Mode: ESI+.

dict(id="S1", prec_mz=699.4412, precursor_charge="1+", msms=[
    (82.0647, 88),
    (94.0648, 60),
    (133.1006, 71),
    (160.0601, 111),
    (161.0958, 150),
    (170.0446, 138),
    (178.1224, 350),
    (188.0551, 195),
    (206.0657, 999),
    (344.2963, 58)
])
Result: Low-mass fragments fit 170.0446 C7H8NO4+, 160.0601 C6H10NO4+, 133.1006 C10H13+, 94.0648 C6H8N+, 82.0647 C5H8N+. Elutes at 1097 s.

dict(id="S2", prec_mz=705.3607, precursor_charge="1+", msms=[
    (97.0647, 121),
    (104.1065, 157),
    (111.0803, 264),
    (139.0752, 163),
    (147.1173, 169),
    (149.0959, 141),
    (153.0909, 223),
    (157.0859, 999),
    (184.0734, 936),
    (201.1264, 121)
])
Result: Low-mass fragments fit 157.0859 C8H13O3+, 153.0909 C9H13O2+, 149.0959 C10H13O+, 111.0803 C7H11O+, 104.1065 C5H14NO+, 97.0647 C6H9O+. Commonly read as 104.1065 (choline), though other structures fit. Elutes at 1106 s.

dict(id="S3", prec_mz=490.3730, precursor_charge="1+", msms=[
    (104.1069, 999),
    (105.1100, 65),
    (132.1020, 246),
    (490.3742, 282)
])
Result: [M+H]+ of C26H51NO7; probably LDGCC 16:0, CCCCCCCCCCCCCCCC(=O)OCC(O)COC(OCC[N+](C)(C)C)C(=O)[O-] or a near isomer. Elutes at 1065 s.
Ranked candidates for C26H51NO7 [M+H]+: LDGCC 16:0, CCCCCCCCCCCCCCCC(=O)OCC(O)COC(OCC[N+](C)(C)C)C(=O)[O-] (0.84) | not listed (0.16)
Peaks: 490.3742 C26H52NO7+ precursor | 132.1020 C6H14NO2+ | 104.1069 C5H14NO+

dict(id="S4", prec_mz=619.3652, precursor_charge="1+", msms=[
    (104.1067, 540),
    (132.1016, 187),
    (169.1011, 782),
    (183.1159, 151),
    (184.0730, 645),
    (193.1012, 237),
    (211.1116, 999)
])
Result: Low-mass fragments fit 169.1011 C13H13+, 132.1016 C6H14NO2+, 104.1067 C5H14NO+. Commonly read as 104.1067 (choline), though other structures fit. Elutes at 1121 s.

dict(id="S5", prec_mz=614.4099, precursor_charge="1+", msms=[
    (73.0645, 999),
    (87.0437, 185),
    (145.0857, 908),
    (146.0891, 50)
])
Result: C29H60NO12+; most likely C29H56O12 as [M+NH4]+. No structure assigned. Elutes at 1118 s.
Peaks: 145.0857 C7H13O3+ | 87.0437 C4H7O2+ | 73.0645 C4H9O+

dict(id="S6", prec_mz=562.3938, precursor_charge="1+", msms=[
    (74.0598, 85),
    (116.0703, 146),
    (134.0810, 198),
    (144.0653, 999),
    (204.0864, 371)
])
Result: Candidate ion formulas, none certain: C29H56NO9+ (score 0.84, explains 96%). Assuming C29H56NO9+: assigned ions: 204.0864 C8H14NO5+, 144.0653 C6H10NO3+, 134.0810 C5H12NO3+, 116.0703 C5H10NO2+, 74.0598 C3H8NO+. Elutes at 1106 s.

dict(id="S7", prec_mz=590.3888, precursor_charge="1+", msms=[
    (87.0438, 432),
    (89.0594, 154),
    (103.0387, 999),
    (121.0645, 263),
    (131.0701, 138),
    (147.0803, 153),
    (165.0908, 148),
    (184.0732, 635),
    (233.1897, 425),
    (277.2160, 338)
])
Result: Low-mass fragments fit 131.0701 C6H11O3+, 121.0645 C8H9O+, 103.0387 C4H7O3+, 89.0594 C4H9O2+, 87.0438 C4H7O2+. Commonly read as 89.0594 (polyethylene glycol unit), though other structures fit. Elutes at 1129 s.

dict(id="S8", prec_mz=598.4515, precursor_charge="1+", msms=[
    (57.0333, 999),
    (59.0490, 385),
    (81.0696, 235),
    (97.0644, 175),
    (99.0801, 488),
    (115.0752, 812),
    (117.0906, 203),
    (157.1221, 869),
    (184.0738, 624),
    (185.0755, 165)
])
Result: Low-mass fragments fit 157.1221 C9H17O2+, 117.0906 C6H13O2+, 115.0752 C6H11O2+, 99.0801 C6H11O+, 97.0644 C6H9O+, 81.0696 C6H9+, 59.0490 C3H7O+, 57.0333 C3H5O+. Elutes at 1114 s.

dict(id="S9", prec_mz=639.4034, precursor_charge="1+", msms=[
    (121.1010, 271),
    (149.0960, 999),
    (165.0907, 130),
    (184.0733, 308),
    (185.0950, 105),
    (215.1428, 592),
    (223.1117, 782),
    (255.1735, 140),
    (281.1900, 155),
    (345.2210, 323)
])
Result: Candidate ion formulas, none certain: C42H55O5+ (score 0.80, explains 96%). The first would be C42H54O5 as [M+H]+. Assuming C42H55O5+: main product ions: 345.2210 C25H29O+, 281.1900 C20H25O+, 255.1735 C18H23O+, 223.1117 C16H15O+, 215.1428 C15H19O+, 185.0950 C13H13O+, 165.0907 C10H13O2+, 149.0960 C10H13O+, 121.1010 C9H13+. Elutes at 1135 s.

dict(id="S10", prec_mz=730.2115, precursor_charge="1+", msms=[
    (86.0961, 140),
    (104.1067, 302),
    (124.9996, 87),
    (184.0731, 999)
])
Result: Low-mass fragments fit 104.1067 C5H14NO+, 86.0961 C5H12N+. Commonly read as 104.1067 (choline), though other structures fit. Candidate ion formulas, none certain: C36H37NNaO14+ (score 0.10, explains 100%). Elutes at 1101 s.

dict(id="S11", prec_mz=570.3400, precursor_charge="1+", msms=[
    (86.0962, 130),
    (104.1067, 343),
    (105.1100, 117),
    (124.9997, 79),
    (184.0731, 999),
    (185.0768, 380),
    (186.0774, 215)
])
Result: Low-mass fragments fit 104.1067 C5H14NO+, 86.0962 C5H12N+. Commonly read as 104.1067 (choline), though other structures fit. Elutes at 1075 s.

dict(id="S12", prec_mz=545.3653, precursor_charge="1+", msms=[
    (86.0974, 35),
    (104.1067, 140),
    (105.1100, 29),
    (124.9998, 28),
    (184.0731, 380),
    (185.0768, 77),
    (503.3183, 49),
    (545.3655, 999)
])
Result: Mass differences fit C3H6 to 503.3183. Low-mass fragments fit 104.1067 C5H14NO+. Commonly read as 104.1067 (choline), though other structures fit. Elutes at 1072 s.

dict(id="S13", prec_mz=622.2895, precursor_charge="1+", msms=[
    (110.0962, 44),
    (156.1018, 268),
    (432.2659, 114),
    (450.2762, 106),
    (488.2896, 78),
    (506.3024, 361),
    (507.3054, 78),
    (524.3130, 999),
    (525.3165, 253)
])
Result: Mass differences fit H3PO4 to 524.3130. Low-mass fragments fit 156.1018 C8H14NO2+. Elutes at 1086 s.

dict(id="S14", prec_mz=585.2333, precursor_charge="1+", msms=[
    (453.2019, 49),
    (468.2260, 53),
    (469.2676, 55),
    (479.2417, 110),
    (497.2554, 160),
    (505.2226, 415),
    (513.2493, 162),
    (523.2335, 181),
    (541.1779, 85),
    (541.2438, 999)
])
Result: C32H33N4O7+; most likely C32H32N4O7 as [M+H]+. No structure assigned. Elutes at 1103 s.
Peaks: 541.2438 C31H33N4O5+ | 523.2335 C31H31N4O4+ | 513.2493 C30H33N4O4+ | 497.2554 C30H33N4O3+ | 453.2019 C25H29N2O6+

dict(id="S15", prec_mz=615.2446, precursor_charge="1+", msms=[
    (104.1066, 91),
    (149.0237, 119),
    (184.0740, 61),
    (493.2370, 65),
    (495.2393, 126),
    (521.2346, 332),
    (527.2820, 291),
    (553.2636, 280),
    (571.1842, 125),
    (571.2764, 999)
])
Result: Composition C33H35N4O8+; not identified further. This scan alone may not settle the call. Much of the strong signal is not assigned to this ion. Elutes at 1061 s.

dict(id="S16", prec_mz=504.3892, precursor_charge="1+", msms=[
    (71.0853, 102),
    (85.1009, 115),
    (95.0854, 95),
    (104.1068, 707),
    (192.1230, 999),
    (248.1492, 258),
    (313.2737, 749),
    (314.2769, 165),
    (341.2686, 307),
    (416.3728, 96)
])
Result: Candidate ion formulas, none certain: C27H54NO7+ (score 0.78, explains 85%). Assuming C27H54NO7+: fragment formulas: 416.3728 C24H50NO4+, 341.2686 C20H37O4+, 313.2737 C19H37O3+, 248.1492 C11H22NO5+, 192.1230 C8H18NO4+, 95.0854 C7H11+, 85.1009 C6H13+, 71.0853 C5H11+. Elutes at 1053 s.

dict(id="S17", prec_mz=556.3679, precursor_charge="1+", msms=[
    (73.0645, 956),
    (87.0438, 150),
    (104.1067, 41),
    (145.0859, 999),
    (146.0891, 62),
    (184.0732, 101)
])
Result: C26H54NO11+; most likely C26H50O11 as [M+NH4]+. No structure assigned. Elutes at 1077 s.
Peaks: 184.0732 C9H12O4+• | 145.0859 C7H13O3+ | 87.0438 C4H7O2+ | 73.0645 C4H9O+

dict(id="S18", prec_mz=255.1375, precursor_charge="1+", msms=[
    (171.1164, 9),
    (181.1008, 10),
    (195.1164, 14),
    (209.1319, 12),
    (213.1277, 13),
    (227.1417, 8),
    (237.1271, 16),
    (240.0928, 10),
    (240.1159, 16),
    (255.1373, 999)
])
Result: Composition C17H19O2+; not identified further. Elutes at 1102 s.
Peaks: 255.1373 C17H19O2+ precursor | 237.1271 C17H17O+ | 213.1277 C15H17O+ | 209.1319 C16H17+ | 195.1164 C15H15+ | 181.1008 C14H13+ | 171.1164 C13H15+

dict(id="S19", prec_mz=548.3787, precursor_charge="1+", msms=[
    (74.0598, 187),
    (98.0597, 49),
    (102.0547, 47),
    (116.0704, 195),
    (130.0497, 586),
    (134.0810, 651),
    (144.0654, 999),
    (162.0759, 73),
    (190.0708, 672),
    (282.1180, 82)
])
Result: Tentative composition C28H54NO9+. Elutes at 1146 s.
Peaks: 282.1180 C10H20NO8+ | 190.0708 C7H12NO5+ | 162.0759 C6H12NO4+ | 144.0654 C6H10NO3+ | 134.0810 C5H12NO3+ | 130.0497 C5H8NO3+ | 116.0704 C5H10NO2+ | 102.0547 C4H8NO2+ | 98.0597 C5H8NO+ | 74.0598 C3H8NO+

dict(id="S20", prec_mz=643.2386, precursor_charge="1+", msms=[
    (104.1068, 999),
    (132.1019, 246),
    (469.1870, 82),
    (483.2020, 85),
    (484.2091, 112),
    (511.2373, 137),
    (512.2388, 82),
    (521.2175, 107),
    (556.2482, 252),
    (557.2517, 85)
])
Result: C34H35N4O9+; most likely C34H34N4O9 as [M+H]+. No structure assigned. This scan alone may not settle the call. Elutes at 1123 s.
Peaks: 469.1870 C27H25N4O4+ | 132.1019 C6H14NO2+ | 104.1068 C5H14NO+

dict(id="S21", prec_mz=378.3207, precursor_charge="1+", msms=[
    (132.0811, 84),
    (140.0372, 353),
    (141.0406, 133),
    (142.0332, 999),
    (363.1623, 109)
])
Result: Tentative composition C20H44NO5+. This scan alone may not settle the call. Elutes at 1078 s.

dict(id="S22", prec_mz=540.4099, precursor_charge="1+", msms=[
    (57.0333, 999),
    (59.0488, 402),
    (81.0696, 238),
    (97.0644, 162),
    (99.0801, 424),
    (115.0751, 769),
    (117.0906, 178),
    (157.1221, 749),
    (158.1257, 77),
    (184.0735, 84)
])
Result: C27H58NO9+; most likely C27H54O9 as [M+NH4]+. No structure assigned. Likely class: Organooxygen compounds. Elutes at 1070 s.
Ranked candidates for C27H54O9 [M+NH4]+: C=CCOCC(C)OCC(C)OCC(C)OCC(C)OCC(C)OCC(C)OCC(C)OCC(C)O (in silico) (0.19) | C=CCOC(C)COC(C)COC(C)COC(C)COC(C)COC(C)COC(C)COC(C)CO (in silico) (0.03) | not listed (0.78)
Peaks: 157.1221 C9H17O2+ | 117.0906 C6H13O2+ | 115.0751 C6H11O2+ | 99.0801 C6H11O+ | 97.0644 C6H9O+ | 81.0696 C6H9+ | 59.0488 C3H7O+ | 57.0333 C3H5O+

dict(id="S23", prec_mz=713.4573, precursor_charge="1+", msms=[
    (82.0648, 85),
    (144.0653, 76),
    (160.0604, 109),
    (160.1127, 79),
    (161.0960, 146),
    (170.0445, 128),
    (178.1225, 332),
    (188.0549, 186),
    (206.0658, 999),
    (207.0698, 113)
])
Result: Tentative composition C37H65N2O11+. Elutes at 1113 s.
Peaks: 206.0658 C7H12NO6+ | 188.0549 C7H10NO5+ | 178.1225 C11H16NO+ | 170.0445 C7H8NO4+ | 161.0960 C11H13O+ | 160.1127 C11H14N+ | 160.0604 C6H10NO4+ | 144.0653 C6H10NO3+ | 82.0648 C5H8N+

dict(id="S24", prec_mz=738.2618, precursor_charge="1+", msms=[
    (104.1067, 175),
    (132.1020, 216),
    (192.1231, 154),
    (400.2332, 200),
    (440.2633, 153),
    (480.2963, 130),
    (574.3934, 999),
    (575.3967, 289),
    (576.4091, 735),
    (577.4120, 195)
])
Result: Low-mass fragments fit 132.1020 C6H14NO2+, 104.1067 C5H14NO+. Commonly read as 104.1067 (choline), though other structures fit. Elutes at 1060 s.

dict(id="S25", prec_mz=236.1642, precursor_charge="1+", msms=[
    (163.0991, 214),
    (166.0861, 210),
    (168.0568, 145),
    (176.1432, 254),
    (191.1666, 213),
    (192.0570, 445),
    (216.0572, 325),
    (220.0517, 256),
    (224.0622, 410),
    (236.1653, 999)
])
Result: Composition C14H22NO2+; not identified further. This scan alone may not settle the call. Elutes at 1135 s.

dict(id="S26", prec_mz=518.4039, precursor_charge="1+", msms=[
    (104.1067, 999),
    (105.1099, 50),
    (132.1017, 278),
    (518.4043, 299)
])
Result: Tentatively LDGCC 18:0, CCCCCCCCCCCCCCCCCC(=O)OCC(O)COC(OCC[N+](C)(C)C)C(=O)[O-] or a related isomer (C28H55NO7, [M+H]+). Elutes at 1119 s.
Ranked candidates for C28H55NO7 [M+H]+: LDGCC 18:0, CCCCCCCCCCCCCCCCCC(=O)OCC(O)COC(OCC[N+](C)(C)C)C(=O)[O-] (0.61) | not listed (0.39)
Peaks: 518.4043 C28H56NO7+ precursor | 132.1017 C6H14NO2+ | 104.1067 C5H14NO+

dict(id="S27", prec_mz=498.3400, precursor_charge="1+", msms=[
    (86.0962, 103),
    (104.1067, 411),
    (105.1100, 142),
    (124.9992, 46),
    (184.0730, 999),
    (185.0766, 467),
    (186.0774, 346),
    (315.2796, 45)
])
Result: Low-mass fragments fit 104.1067 C5H14NO+, 86.0962 C5H12N+. Commonly read as 104.1067 (choline), though other structures fit. Elutes at 1094 s.

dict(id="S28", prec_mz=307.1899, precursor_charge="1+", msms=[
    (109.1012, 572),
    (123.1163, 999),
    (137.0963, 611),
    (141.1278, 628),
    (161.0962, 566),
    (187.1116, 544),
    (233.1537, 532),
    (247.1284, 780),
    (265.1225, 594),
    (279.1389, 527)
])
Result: C18H27O4+; most likely C18H26O4 as [M+H]+. No structure assigned. Elutes at 1048 s.
Ranked candidates for C18H26O4 [M+H]+: CCC1=C(C)C(O)(C=CC(C)=CC(=O)OC)C(C)(C)CC1=O (0.26) | CC(=O)OC1CCC2(C)C3(C)CCC(C)=CC3OC1C21CO1 (0.13) | CC(=O)OC1CC2OC3C=C(C)CCC3(C)C1(C)C21OC1C (0.07) | not listed (0.54)
Peaks: 233.1537 C15H21O2+ | 187.1116 C13H15O+ | 161.0962 C11H13O+ | 141.1278 C9H17O+ | 137.0963 C9H13O+ | 123.1163 C9H15+ | 109.1012 C8H13+

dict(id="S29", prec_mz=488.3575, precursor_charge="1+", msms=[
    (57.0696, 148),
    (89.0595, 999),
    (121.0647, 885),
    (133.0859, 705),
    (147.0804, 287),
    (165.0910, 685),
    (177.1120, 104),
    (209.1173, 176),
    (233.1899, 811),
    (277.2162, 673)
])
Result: Likely CC(C)(C)CC(C)(C)c1ccc(OCCOCCOCCOCCOCCOCCO)cc1 (C26H46O7, [M+NH4]+). Likely class: Benzene and substituted derivatives. Elutes at 1127 s.
Ranked candidates for C26H46O7 [M+NH4]+: CC(C)(C)CC(C)(C)c1ccc(OCCOCCOCCOCCOCCOCCO)cc1 (0.76) | not listed (0.24)
Peaks: 233.1899 C16H25O+ from *CCOc1ccc(C(C)(C)CC(C)(C)C)cc1 | 209.1173 C12H17O3+ | 165.0910 C10H13O2+ | 147.0804 C10H11O+ | 121.0647 C8H9O+ | 57.0696 C4H9+ from *C(C)(C)C

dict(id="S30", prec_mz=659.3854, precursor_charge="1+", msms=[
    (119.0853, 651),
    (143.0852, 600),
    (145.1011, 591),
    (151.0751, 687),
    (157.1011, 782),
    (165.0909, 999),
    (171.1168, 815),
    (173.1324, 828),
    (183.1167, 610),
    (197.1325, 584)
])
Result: Low-mass fragments fit 173.1324 C13H17+, 171.1168 C13H15+, 165.0909 C10H13O2+, 157.1011 C12H13+, 145.1011 C11H13+, 143.0852 C11H11+, 119.0853 C9H11+. Candidate ion formulas, none certain: C41H56O5P+ (score 0.19, explains 100%); C31H55N4O11+ (score 0.15, explains 100%); C30H59O15+ (score 0.11, explains 100%). Elutes at 1146 s.

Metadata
Source given for the study: environmental samples
MS platform: Q Exactive
Preparation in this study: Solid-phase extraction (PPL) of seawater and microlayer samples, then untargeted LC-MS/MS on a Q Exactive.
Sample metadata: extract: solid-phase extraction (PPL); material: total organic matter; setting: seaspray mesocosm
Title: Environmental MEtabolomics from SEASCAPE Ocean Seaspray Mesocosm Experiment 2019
